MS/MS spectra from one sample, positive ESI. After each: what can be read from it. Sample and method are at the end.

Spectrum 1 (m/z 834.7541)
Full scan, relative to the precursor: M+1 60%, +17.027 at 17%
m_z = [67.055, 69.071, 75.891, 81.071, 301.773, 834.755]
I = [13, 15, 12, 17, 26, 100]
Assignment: Best ion formula, uncertain: C52H100NO6+. Retention time: 636 s. CE 40.
Ranked candidates for C52H99NO6 [M+H]+: CCCCCCCC=CCCCCCCCCC(=O)OC(C)CC(C)(CCN(CC(C)O)CC(C)OC(=O)CCCCCCCC=CCCCCCCCC)CC(C)O: 0.15; not listed: 0.85

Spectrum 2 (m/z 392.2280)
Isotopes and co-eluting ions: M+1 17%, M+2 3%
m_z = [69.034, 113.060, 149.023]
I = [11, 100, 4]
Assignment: Peaks explained: 113.060 C6H9O2+, 69.034 C4H5O+. Tentatively C=C(C)C(=O)OCCOCCOCCOCCOCCOC(=O)C(=C)C (C18H30O8, [M+NH4]+). Retention time: 635 s. CE 40.
Ranked candidates for C18H30O8 [M+NH4]+: C=C(C)C(=O)OCCOCCOCCOCCOCCOC(=O)C(=C)C: 0.68; not listed: 0.32

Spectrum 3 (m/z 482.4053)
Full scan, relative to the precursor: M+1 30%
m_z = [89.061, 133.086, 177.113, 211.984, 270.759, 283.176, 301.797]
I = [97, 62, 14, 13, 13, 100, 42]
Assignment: C25H56NO7+; most likely C25H52O7 as [M+NH4]+. No structure assigned. Class: Organooxygen compounds. Retention time: 636 s. CE 40.
Ranked candidates for C25H52O7 [M+NH4]+: CCCCCCCCCCCCCOCCOCCOCCOCCOCCOCCO: 0.28; CCCCCCCCCCCC(C)OCCOCCOCCOCCOCCOCCO (in silico): 0.06; not listed: 0.66

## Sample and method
MS platform: Thermo Q Exactive HF hybrid Orbitrap
Sample metadata: run type: blank
Data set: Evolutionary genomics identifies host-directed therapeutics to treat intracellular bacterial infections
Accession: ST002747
